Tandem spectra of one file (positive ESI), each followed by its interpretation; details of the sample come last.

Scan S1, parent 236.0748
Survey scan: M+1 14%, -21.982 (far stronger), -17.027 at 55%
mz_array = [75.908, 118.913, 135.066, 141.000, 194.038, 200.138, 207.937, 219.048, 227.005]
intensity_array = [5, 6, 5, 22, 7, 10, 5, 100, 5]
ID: Tentative composition C12H14NO2S+. Confidence 0.86. It comes off at 872 s. CE 30.

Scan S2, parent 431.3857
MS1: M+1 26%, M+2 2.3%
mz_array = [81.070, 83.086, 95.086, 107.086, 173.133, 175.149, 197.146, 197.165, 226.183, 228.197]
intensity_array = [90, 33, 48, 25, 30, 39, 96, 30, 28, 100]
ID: By mass alone: 173.133 C13H17+, 107.086 C8H11+, 95.086 C7H11+, 83.086 C6H11+, 81.070 C6H9+. It comes off at 873 s. CE 30.

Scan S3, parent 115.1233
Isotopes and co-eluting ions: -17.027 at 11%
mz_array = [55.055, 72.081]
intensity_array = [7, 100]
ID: Ion C6H15N2+, likely [M+H]+ of C6H14N2; structure open. Confidence 0.73. It comes off at 874 s. CE 30.

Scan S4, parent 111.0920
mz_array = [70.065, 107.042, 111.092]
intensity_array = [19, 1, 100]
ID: The ion is C6H11N2+. A better scan would help confirm this. Confidence 0.98. It comes off at 874 s. CE 30.

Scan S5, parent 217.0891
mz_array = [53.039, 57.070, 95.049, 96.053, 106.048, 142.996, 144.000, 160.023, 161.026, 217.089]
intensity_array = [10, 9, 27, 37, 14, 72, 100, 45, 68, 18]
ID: Probably not a sample metabolite as such: magnesium adduct ion, MgC4H16N3O4Na+. Confidence 0.55. It comes off at 875 s. CE 30.

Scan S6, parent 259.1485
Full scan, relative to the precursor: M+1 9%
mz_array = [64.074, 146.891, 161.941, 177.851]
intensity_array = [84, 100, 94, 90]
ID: Likely inorganic or metal-containing ion. A better scan would help confirm this. Confidence 0.78. It comes off at 876 s. CE 30.

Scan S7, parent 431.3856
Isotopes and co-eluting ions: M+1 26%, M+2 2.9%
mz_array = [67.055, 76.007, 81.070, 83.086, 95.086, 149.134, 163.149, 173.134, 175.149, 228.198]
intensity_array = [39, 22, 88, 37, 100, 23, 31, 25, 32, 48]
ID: By mass alone: 163.149 C12H19+, 95.086 C7H11+, 83.086 C6H11+, 81.070 C6H9+, 67.055 C5H7+. It comes off at 877 s. CE 30.

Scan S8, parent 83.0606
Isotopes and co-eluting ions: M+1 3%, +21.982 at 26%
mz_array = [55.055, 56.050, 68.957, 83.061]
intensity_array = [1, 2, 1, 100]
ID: Ion C4H7N2+, likely [M+H]+ of C4H6N2; structure open. A better scan would help confirm this. Confidence 0.78. It comes off at 877 s. CE 30.
Possible structures for C4H6N2 [M+H]+ (probability): Fomepizole, Cc1cn[nH]c1 0.23; 4-methylimidazole, Cc1cnc[nH]1 0.04; N-methylpyrazole, Cn1cccn1 0.04; other 0.69

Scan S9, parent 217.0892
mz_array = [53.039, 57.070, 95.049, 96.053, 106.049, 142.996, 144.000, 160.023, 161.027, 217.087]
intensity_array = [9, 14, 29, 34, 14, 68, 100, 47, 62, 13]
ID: Probably not a sample metabolite as such: magnesium adduct ion, MgC4H16N3O4Na+. Confidence 0.55. It comes off at 878 s. CE 30.

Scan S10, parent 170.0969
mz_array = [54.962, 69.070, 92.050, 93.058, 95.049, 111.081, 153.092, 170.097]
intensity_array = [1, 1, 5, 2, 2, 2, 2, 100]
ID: The ion is C12H12N+. It comes off at 878 s. CE 30.

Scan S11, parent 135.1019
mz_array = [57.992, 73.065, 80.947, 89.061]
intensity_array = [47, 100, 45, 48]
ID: [M+H]+ of C6H14O3; best candidate, uncertain: 2-(2-Ethoxyethoxy)ethanol, CCOCCOCCO. Class: Organooxygen compounds. Confidence 0.60. It comes off at 879 s. CE 30.
Possible structures for C6H14O3 [M+H]+ (probability): 2-(2-Ethoxyethoxy)ethanol, CCOCCOCCO 0.60; 1-ethylperoxy-3-methoxypropane, CCOOCCCOC 0.05; other 0.35

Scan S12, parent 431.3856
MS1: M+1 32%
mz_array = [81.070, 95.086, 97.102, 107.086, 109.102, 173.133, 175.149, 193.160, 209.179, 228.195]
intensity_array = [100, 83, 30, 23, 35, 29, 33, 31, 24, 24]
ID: By mass alone: 173.133 C13H17+, 107.086 C8H11+, 97.102 C7H13+, 95.086 C7H11+, 81.070 C6H9+. It comes off at 880 s. CE 30.

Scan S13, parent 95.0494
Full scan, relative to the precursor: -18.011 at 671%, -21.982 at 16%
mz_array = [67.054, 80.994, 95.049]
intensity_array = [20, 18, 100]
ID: [M+H]+ of C6H6O; best candidate, uncertain: Phenol, Oc1ccccc1. A better scan would help confirm this. Confidence 0.64. It comes off at 880 s. CE 30.
Possible structures for C6H6O [M+H]+ (probability): Phenol, Oc1ccccc1 0.64; bicyclo[2.2.0]hex-5-en-2-one, O=C1CC2C=CC12 0.03; other 0.33

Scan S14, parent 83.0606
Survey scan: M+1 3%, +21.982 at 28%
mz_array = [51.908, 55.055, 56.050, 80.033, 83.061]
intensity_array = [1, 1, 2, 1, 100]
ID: Ion C4H7N2+, likely [M+H]+ of C4H6N2; structure open. A better scan would help confirm this. Confidence 0.86. It comes off at 880 s. CE 30.
Possible structures for C4H6N2 [M+H]+ (probability): Fomepizole, Cc1cn[nH]c1 0.31; 4-methylimidazole, Cc1cnc[nH]1 0.05; N-methylpyrazole, Cn1cccn1 0.03; 5-methyl-1H-pyrazole, Cc1ccn[nH]1 0.03; 1-Methylimidazole, Cn1ccnc1 0.03; other 0.55

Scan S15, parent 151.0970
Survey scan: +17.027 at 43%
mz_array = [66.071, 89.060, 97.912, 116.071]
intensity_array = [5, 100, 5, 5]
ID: Ion C6H15O4+, likely [M+H]+ of C6H14O4; structure open. Confidence 0.85. It comes off at 880 s. CE 30.
Possible structures for C6H14O4 [M+H]+ (probability): Triethylene glycol, OCCOCCOCCO 0.41; other 0.59

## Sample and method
Species: Homo sapiens
Acquired on: Thermo Q Exactive Plus Orbitrap
Study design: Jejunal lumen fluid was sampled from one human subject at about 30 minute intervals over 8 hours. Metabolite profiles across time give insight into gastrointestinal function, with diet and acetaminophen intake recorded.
Time: time point 8
Material: jejunum lumen supernatant
Method: HILIC, positive mode
Sample metadata: factor: Time point 8
Study: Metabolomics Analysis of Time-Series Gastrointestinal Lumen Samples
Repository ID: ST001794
